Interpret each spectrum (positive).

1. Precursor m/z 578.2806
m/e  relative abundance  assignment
578.2784  100  C26H44NO13+ precursor
201.1271  57  C14H17O+
59.0496  49  C3H7O+
213.1119  48  C11H17O4+
321.1693  42  C18H25O5+
183.1165  33  C14H15+
143.0853  29  C11H11+
227.1277  27  C12H19O4+
83.0493  27  C5H7O+
261.1475  26  C16H21O3+
Identity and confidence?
Tentative composition C26H44NO13+. Eluted at 3.4 min.

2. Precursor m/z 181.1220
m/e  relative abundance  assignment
56.9653  100
163.1118  93  C11H15O+ (H2O lost)
135.1168  81  C10H15+ (CH2O2 lost)
93.0699  71  C7H9+ (C4H8O2 lost)
95.0855  67  C7H11+ (C4H6O2 lost)
121.1010  65  C9H13+ (C2H4O2 lost)
181.1219  57  C11H17O2+ precursor
107.0854  51  C8H11+ (C3H6O2 lost)
145.1013  50  C11H13+ (2 H2O lost)
81.0700  46  C6H9+ (C5H8O2 lost)
Which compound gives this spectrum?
Ion formula C11H17O2+; adduct and structure open. Eluted at 3.4 min.

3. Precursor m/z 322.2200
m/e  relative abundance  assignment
187.0964  100
111.0440  36  C6H7O2+
109.0647  26  C7H9O+
155.0703  23  C8H11O3+ (C7H21NO3 lost)
81.0700  22  C6H9+
115.0753  22  C6H11O2+
143.0704  21  C7H11O3+ (C8H21NO3 lost)
161.0809  20  C7H13O4+ (C8H19NO2 lost)
89.0597  18  C4H9O2+
145.1221  18  C8H17O2+ (C7H15NO4 lost)
Best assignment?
Ion C15H32NO6+, likely [M+NH4]+ of C15H28O6; structure open. Likely class: Fatty Acyls. Eluted at 3.7 min.

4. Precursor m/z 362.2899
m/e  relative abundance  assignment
173.1172  100  C9H17O3+ (C10H23NO2 lost)
187.1327  64  C10H19O3+ (C9H21NO2 lost)
109.1011  59  C8H13+
155.1065  53  C9H15O2+
277.2155  47  C18H29O2+ (CH11NO3 lost)
67.0545  32  C5H7+
125.0960  31  C8H13O+
203.1275  29  C10H19O4+ (C9H21NO lost)
195.1378  29  C12H19O2+ (C7H21NO3 lost)
81.0699  26  C6H9+
What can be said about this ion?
Ion C19H40NO5+, likely [M+NH4]+ of C19H36O5; structure open. Likely class: Fatty Acyls. Eluted at 3.5 min.

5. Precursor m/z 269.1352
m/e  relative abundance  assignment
269.1356  100  C12H22NaO5+ precursor
73.0286  35  C3H5O2+ (C9H17NaO3 lost)
81.0700  34  C6H9+ (C6H13NaO5 lost)
93.0698  28  C7H9+ (C5H13NaO5 lost)
107.0856  22  C8H11+ (C4H11NaO5 lost)
67.0545  22  C5H7+
121.1011  19  C9H13+ (C3H9NaO5 lost)
71.0858  18  C5H11+ (C7H11NaO5 lost)
95.0855  18  C7H11+ (C5H11NaO5 lost)
125.0959  18  C8H13O+ (C4H9NaO4 lost)
Identity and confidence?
Tentative composition C12H22NaO5+. The call may need more than this one scan. Eluted at 3.6 min.

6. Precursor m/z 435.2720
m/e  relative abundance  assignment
435.2741  100  C25H39O6+ precursor
125.0959  12  C8H13O+
109.1012  12  C8H13+
227.1277  10  C12H19O4+
229.1429  10  C12H21O4+
245.1374  9  C12H21O5+ (C13H18O lost)
189.1127  9  C9H17O4+
107.0854  8  C8H11+
399.2381  7
95.0856  7  C7H11+
What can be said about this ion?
Tentative composition C25H39O6+. A better scan would help confirm this. Eluted at 3.4 min.

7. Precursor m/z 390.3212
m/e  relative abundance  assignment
149.0233  100
107.0854  38  C8H11+
95.0855  38  C7H11+
81.0700  35  C6H9+
71.0858  32  C5H11+
125.0960  29  C8H13O+
93.0699  24  C7H9+
121.1010  22  C9H13+
109.1012  22  C8H13+
153.0910  19  C9H13O2+
Which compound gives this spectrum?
Ion C21H44NO5+, likely [M+NH4]+ of C21H40O5; structure open. Eluted at 3.6 min.

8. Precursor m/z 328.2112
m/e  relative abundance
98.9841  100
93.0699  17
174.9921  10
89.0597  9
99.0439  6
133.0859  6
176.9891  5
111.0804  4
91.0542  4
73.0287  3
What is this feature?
Ion formula C17H30NO5+; adduct and structure open. A better scan would help confirm this. Much of the strong signal is not assigned to this ion. Eluted at 3.7 min.

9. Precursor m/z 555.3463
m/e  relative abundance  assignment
520.3088  100  C29H46NO5S+ (H2O + NH3 lost)
126.0219  69  C2H8NO3S+
395.2944  58
502.2985  41  C29H44NO4S+ (2 H2O + NH3 lost)
377.2839  36
109.1012  24  C8H13+
269.1896  22  C19H25O+
157.1012  22  C12H13+
95.0855  22  C7H11+
125.0961  21  C8H13O+
What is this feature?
Tentative composition C29H51N2O6S+. Another ion of the same compound would help confirm this. Eluted at 3.4 min.

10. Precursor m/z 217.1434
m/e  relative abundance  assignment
125.0960  100  C8H13O+ (C3H8O3 lost)
97.1011  77  C7H13+ (C4H8O4 lost)
203.1276  42  C10H19O4+ (CH2 lost)
107.0854  30  C8H11+ (C3H10O4 lost)
135.0803  22  C9H11O+ (C2H10O3 lost)
83.0856  21  C6H11+ (C5H10O4 lost)
55.0547  17  C4H7+ (C7H14O4 lost)
153.0909  17  C9H13O2+ (C2H8O2 lost)
157.1223  8  C9H17O2+ from *CCCCCCCC(=O)OC
67.0545  8  C5H7+ (C6H14O4 lost)
Best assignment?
Likely Dimethyl azelate, COC(=O)CCCCCCCC(=O)OC (C11H20O4, [M+H]+). Eluted at 3.6 min.
Structure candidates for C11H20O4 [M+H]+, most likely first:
- Dimethyl azelate, COC(=O)CCCCCCCC(=O)OC (0.71)
- 10-Methoxy-10-oxodecanoic acid, COC(=O)CCCCCCCCC(=O)O (0.04)
- something else (0.25)

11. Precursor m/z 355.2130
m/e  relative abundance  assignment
167.1068  100  C10H15O2+ (C9H16O4 lost)
89.0598  85  C4H9O2+
107.0856  83  C8H11+
73.0287  75  C3H5O2+
133.0860  47  C6H13O3+
135.0804  26  C9H11O+
125.0961  23  C8H13O+
121.1011  18  C9H13+
93.0700  18  C7H9+
149.0964  17  C10H13O+
What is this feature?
Tentative composition C19H31O6+. Eluted at 3.5 min.

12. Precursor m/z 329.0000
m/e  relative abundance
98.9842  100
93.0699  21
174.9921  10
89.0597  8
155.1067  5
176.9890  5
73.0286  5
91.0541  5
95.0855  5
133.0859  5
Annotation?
By mass alone: 93.0699 C7H9+, 89.0597 C4H9O2+, 73.0286 C3H5O2+. Eluted at 3.7 min.

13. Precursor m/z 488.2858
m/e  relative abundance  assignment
227.1277  100  C12H19O4+
245.1379  27  C12H21O5+
453.2476  26  C24H37O8+ (H2O + NH3 lost)
163.1118  25  C11H15O+
125.0960  22  C8H13O+
73.0286  15  C3H5O2+
189.1122  14  C9H17O4+
135.1167  14  C10H15+
107.0855  12  C8H11+
97.1012  11  C7H13+
Identity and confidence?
Tentative composition C24H42NO9+. Another ion of the same compound would help confirm this. Eluted at 3.5 min.

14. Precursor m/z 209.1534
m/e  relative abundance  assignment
153.1273  100  C10H17O+ (C3H4O lost)
123.0804  98  C8H11O+ (C5H10O lost)
84.9598  91
151.1117  86  C10H15O+ (C3H6O lost)
95.0855  79  C7H11+ (C6H10O2 lost)
109.1012  76  C8H13+ (C5H8O2 lost)
107.0854  73  C8H11+ (C5H10O2 lost)
209.1527  71  C13H21O2+ precursor
125.0961  69  C8H13O+ (C5H8O lost)
87.0440  69  C4H7O2+ (C9H14 lost)
Identity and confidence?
Ion C13H21O2+, likely [M+H]+ of C13H20O2; structure open. Eluted at 3.7 min.
Structure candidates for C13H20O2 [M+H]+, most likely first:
- CC(=O)C=CC12OC1(C)CCCC2(C)C (0.06)
- CC(=O)C=CC1C(C)=CC(O)CC1(C)C (0.06)
- something else (0.88)

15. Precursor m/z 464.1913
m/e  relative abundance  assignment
149.0597  100  C9H9O2+
149.0234  47  C8H5O3+
193.0859  21  C11H13O3+
89.0597  17  C4H9O2+
125.0961  13  C8H13O+
105.0334  11  C7H5O+
259.1534  10  C13H23O5+
95.0856  7  C7H11+
107.0855  7  C8H11+
99.0440  7  C5H7O2+
Best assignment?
Ion C23H30NO9+, likely [M+NH4]+ of C23H26O9; structure open. Eluted at 3.4 min.

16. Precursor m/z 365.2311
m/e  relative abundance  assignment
365.2306  100  C21H33O5+ precursor
123.0415  13
107.0855  9  C8H11+
99.0803  9  C6H11O+
93.0699  8  C7H9+
95.0857  7  C7H11+
81.0700  7  C6H9+
99.0440  7  C5H7O2+
123.0805  7  C8H11O+
125.0962  6  C8H13O+
What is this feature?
Tentative composition C21H33O5+. Eluted at 3.5 min.

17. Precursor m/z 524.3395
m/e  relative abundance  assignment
126.0219  100  C2H8NO3S+
506.3294  87  C29H48NO4S+ (H2O lost)
201.1636  57  C15H21+
381.3150  42  C27H41O+ (C2H9NO4S lost)
215.1794  42  C16H23+
161.1324  40  C12H17+
95.0854  38  C7H11+
175.1481  36  C13H19+
147.1167  34  C11H15+
135.1167  32  C10H15+
Which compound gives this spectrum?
Tentatively 3alpha,7alpha-dihydroxy-5beta-cholestan-26-oyl taurine, CC(CCCC(C)C1CCC2C3C(O)CC4CC(O)CCC4(C)C3CCC12C)C(=O)NCCS(=O)(=O)O or a related isomer (C29H51NO6S, [M+H-H2O]+). Likely class: Steroids and steroid derivatives. Eluted at 3.7 min.
Structure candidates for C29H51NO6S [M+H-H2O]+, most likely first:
- 3alpha,7alpha-dihydroxy-5beta-cholestan-26-oyl taurine, CC(CCCC(C)C1CCC2C3C(O)CC4CC(O)CCC4(C)C3CCC12C)C(=O)NCCS(=O)(=O)O (0.41)
- something else (0.59)

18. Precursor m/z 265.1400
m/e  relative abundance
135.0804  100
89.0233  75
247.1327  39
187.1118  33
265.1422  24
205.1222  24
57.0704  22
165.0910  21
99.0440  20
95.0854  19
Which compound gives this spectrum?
By mass alone: 99.0440 C5H7O2+, 95.0854 C7H11+, 89.0233 C3H5O3+, 57.0704 C4H9+. Eluted at 3.6 min.

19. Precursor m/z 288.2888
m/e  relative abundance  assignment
288.2885  100  C17H38NO2+ precursor
106.0862  25  C4H12NO2+ (C13H26 lost)
88.0757  13  C4H10NO+
118.1225  12  C6H16NO+ (C11H22O lost)
57.0704  11  C4H9+
83.0854  10  C6H11+
71.0857  9  C5H11+
191.1062  9
107.0855  8  C8H11+ (C9H27NO2 lost)
81.0699  8  C6H9+
Best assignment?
Tentative composition C17H38NO2+. Eluted at 3.6 min.
Structure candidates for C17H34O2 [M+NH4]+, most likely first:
- FA 17:0, CCCCCCCCCCCCCCCCC(=O)O (0.26)
- Methyl hexadecanoate, CCCCCCCCCCCCCCCC(=O)OC (0.07)
- something else (0.67)

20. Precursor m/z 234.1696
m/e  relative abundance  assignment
203.1277  100  C10H19O4+ (CH5N lost)
125.0960  53  C8H13O+ (C3H11NO3 lost)
97.1012  26  C7H13+ (C4H11NO4 lost)
153.0910  15  C9H13O2+ (C2H11NO2 lost)
135.0804  14  C9H11O+ (C2H13NO3 lost)
107.0855  13  C8H11+ (C3H13NO4 lost)
83.0856  7  C6H11+ (C5H13NO4 lost)
217.1430  6  C11H21O4+ (NH3 lost)
157.1223  6  C9H17O2+ (C2H7NO2 lost)
185.1170  5  C10H17O3+ (CH7NO lost)
Identity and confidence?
[M+NH4]+ of C11H20O4; best candidate, uncertain: Dimethyl azelate, COC(=O)CCCCCCCC(=O)OC. Eluted at 3.7 min.
Structure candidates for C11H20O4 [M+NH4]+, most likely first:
- Dimethyl azelate, COC(=O)CCCCCCCC(=O)OC (0.52)
- 10-Methoxy-10-oxodecanoic acid, COC(=O)CCCCCCCCC(=O)O (0.06)
- something else (0.42)

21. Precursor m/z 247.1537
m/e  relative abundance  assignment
89.0233  100  C3H5O3+ (C9H18O2 lost)
124.0869  22
57.0703  21  C4H9+ (C8H14O5 lost)
71.0130  20  C3H3O2+ (C9H20O3 lost)
145.0859  12  C7H13O3+ (C5H10O2 lost)
191.1065  4
131.0854  4  C10H11+ (C2H12O5 lost)
187.1117  4
Which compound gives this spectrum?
[M+H]+ of C12H22O5; best candidate, uncertain: dibutyl (s)-malate, CCCCOC(=O)CC(O)C(=O)OCCCC. Likely class: Hydroxy acids and derivatives. Eluted at 3.6 min.
Structure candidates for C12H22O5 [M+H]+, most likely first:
- dibutyl (s)-malate, CCCCOC(=O)CC(O)C(=O)OCCCC (0.66)
- something else (0.34)

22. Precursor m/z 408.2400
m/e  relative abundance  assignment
81.0700  100  C6H9+
359.1884  98  C18H31O5S+ (CH7NO lost)
95.0855  96  C7H11+
109.1011  94  C8H13+
277.2154  82  C18H29O2+ (CH9NO4S lost)
67.0545  80  C5H7+
93.0699  64  C7H9+
121.1011  63  C9H13+
107.0855  56  C8H11+
135.1167  47  C10H15+
Which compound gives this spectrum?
Ion C19H38NO6S+, likely [M+NH4]+ of C19H34O6S; structure open. Eluted at 3.6 min.

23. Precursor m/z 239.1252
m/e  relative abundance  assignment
89.0597  100  C4H9O2+ (C7H11NaO2 lost)
239.1255  59  C11H20NaO4+ precursor
133.0858  38  C6H13O3+ (C5H7NaO lost)
105.0335  23  C7H5O+ (C4H15NaO3 lost)
163.0752  20
95.0854  13  C7H11+ (C4H9NaO4 lost)
81.0700  11  C6H9+ (C5H11NaO4 lost)
211.2056  11
73.0286  10  C3H5O2+ (C8H15NaO2 lost)
59.0496  10  C3H7O+ (C8H13NaO3 lost)
Best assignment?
Ion C11H20NaO4+, likely [M+Na]+ of C11H20O4; structure open. Eluted at 3.7 min.
Structure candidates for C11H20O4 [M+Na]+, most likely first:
- Undecanedioic acid, O=C(O)CCCCCCCCCC(=O)O (0.13)
- something else (0.87)

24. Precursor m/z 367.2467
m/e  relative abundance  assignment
367.2460  100  C21H35O5+ precursor
95.0855  20  C7H11+
125.0961  18  C8H13O+
71.0857  17  C5H11+
293.2100  17  C18H29O3+ (C3H6O2 lost)
81.0699  15  C6H9+
107.0855  15  C8H11+
135.0204  15
99.0803  14  C6H11O+
143.1066  12  C8H15O2+
Identity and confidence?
Tentative composition C21H35O5+. A better scan would help confirm this. Eluted at 3.7 min.

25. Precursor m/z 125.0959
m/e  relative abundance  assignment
125.0962  100  C8H13O+ precursor
84.9597  76
55.0547  56  C4H7+ (C4H6O lost)
97.1011  32  C7H13+ (CO lost)
81.0699  30  C6H9+ (C2H4O lost)
107.0854  20  C8H11+ (H2O lost)
79.0544  19  C6H7+ (C2H6O lost)
69.0701  17  C5H9+ (C3H4O lost)
81.0144  17
102.9702  16
Best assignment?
Ion formula C8H13O+; adduct and structure open. Possibly formed in the source. Eluted at 3.6 min.

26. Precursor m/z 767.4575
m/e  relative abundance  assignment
141.0182  100  C6H5O4+
423.3621  88  C30H47O+
441.3720  68  C30H49O2+
95.0855  59  C7H11+
203.1794  57  C15H23+
109.1011  51  C8H13+
135.1168  39  C10H15+
163.1480  35  C12H19+
189.1636  32  C14H21+
161.1323  30  C12H17+
What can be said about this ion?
[M+H]+ of C41H66O13; probably Soyasaponin IV, CC1(C)CC(O)C2(C)CCC3(C)C(=CCC4C5(C)CCC(OC6OC(C(=O)O)C(O)C(O)C6OC6OCC(O)C(O)C6O)C(C)(CO)C5CCC43C)C2C1 or a near isomer. Likely class: Prenol lipids. Eluted at 3.6 min.
Structure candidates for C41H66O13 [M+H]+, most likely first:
- Soyasaponin IV, CC1(C)CC(O)C2(C)CCC3(C)C(=CCC4C5(C)CCC(OC6OC(C(=O)O)C(O)C(O)C6OC6OCC(O)C(O)C6O)C(C)(CO)C5CCC43C)C2C1 (0.18)
- something else (0.82)

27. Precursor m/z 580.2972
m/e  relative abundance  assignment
580.2974  100  C26H46NO13+ precursor
544.2766  16  C26H42NO11+ (2 H2O lost)
562.2874  15  C26H44NO12+ (H2O lost)
59.0496  4  C3H7O+
125.0959  4  C8H13O+
107.0855  3  C8H11+
95.0855  3  C7H11+
109.1012  3  C8H13+
109.0646  3  C7H9O+
119.0853  3  C9H11+
What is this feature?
Tentative composition C26H46NO13+. A better scan would help confirm this. Eluted at 3.7 min.

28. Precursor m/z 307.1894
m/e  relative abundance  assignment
289.1789  100  C18H25O3+ (H2O lost)
163.0753  54  C10H11O2+ (C8H16O2 lost)
205.1222  50  C13H17O2+ (C5H10O2 lost)
307.1891  49  C18H27O4+ precursor
107.0855  35  C8H11+
125.0962  29  C8H13O+ (C10H14O3 lost)
87.0441  27  C4H7O2+
93.0699  26  C7H9+
67.0545  25  C5H7+
135.0802  25  C9H11O+ (C9H16O3 lost)
Best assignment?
Tentatively the lipid FA 18:5;O2 (C18H26O4, [M+H]+). Eluted at 3.5 min.

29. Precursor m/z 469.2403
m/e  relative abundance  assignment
469.2404  100  C22H38NaO9+ precursor
225.1098  23  C10H18NaO4+
281.1353  14  C13H22NaO5+ (C9H16O4 lost)
125.0960  12  C8H13O+
211.0939  11  C9H16NaO4+
267.1199  10  C12H20NaO5+
189.1119  6  C9H17O4+
97.1012  5  C7H13+
107.0854  5  C8H11+
99.0441  3  C5H7O2+
What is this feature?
Tentative composition C22H38NaO9+. Eluted at 3.6 min.

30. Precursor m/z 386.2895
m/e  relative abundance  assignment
386.2907  100  C21H40NO5+ precursor
95.0855  69  C7H11+
109.1012  58  C8H13+
83.0856  34  C6H11+
81.0700  31  C6H9+
125.0962  24  C8H13O+
99.0439  23  C5H7O2+
93.0699  20  C7H9+
151.1116  19  C10H15O+
183.1744  18  C12H23O+
Annotation?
Ion C21H40NO5+, likely [M+H]+ of C21H39NO5; structure open. Eluted at 3.5 min.

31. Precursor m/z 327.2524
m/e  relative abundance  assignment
89.0597  100
277.2155  77  C18H29O2+ (CH6O2 lost)
81.0700  55  C6H9+
133.0858  54
95.0854  51  C7H11+
109.1011  47  C8H13+
93.0698  44  C7H9+
67.0545  43  C5H7+
107.0854  40  C8H11+
121.1011  35  C9H13+
What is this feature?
Ion C19H35O4+, likely [M+H]+ of C19H34O4; structure open. Eluted at 3.6 min.

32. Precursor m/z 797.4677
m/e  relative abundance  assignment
141.0181  100  C6H5O4+
423.3621  70  C30H47O+
203.1794  45  C15H23+
441.3725  45  C30H49O2+
95.0855  41  C7H11+
109.1011  40  C8H13+
85.0284  30  C4H5O2+
217.1951  26  C16H25+
189.1637  25  C14H21+
163.1480  24  C12H19+
Identity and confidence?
Tentatively Soyasaponin III, CC1(C)CC(O)C2(C)CCC3(C)C(=CCC4C5(C)CCC(OC6OC(C(=O)O)C(O)C(O)C6OC6OC(CO)C(O)C(O)C6O)C(C)(CO)C5CCC43C)C2C1 or a related isomer (C42H68O14, [M+H]+). Eluted at 3.5 min.
Structure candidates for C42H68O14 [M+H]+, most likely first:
- Soyasaponin III, CC1(C)CC(O)C2(C)CCC3(C)C(=CCC4C5(C)CCC(OC6OC(C(=O)O)C(O)C(O)C6OC6OC(CO)C(O)C(O)C6O)C(C)(CO)C5CCC43C)C2C1 (0.29)
- something else (0.71)

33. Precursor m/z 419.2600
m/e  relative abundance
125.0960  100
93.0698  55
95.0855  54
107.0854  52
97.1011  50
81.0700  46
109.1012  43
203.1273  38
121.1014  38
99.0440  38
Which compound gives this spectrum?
By mass alone: 125.0960 C8H13O+, 121.1014 C9H13+, 109.1012 C8H13+, 107.0854 C8H11+, 99.0440 C5H7O2+, 97.1011 C7H13+, 95.0855 C7H11+, 93.0698 C7H9+, 81.0700 C6H9+. Eluted at 3.6 min.

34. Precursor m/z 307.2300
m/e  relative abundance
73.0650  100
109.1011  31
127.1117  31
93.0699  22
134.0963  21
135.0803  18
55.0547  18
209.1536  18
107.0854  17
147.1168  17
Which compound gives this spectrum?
Ranked ion formulas (unconfirmed): C16H35O3S+, score 0.85. If right, neutral C16H34O3S, [M+H]+. Assuming C16H35O3S+: fragments: 147.1168 C11H15+, 127.1117 C8H15O+, 109.1011 C8H13+, 107.0854 C8H11+, 93.0699 C7H9+, 73.0650 C4H9O+, 55.0547 C4H7+. Eluted at 3.7 min.

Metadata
Source given for the study: environmental samples
MS platform: Q Exactive
Preparation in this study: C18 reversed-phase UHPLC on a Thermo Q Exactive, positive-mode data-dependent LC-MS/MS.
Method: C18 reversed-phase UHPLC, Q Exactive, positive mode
Study: EMP 500 Metabolomics
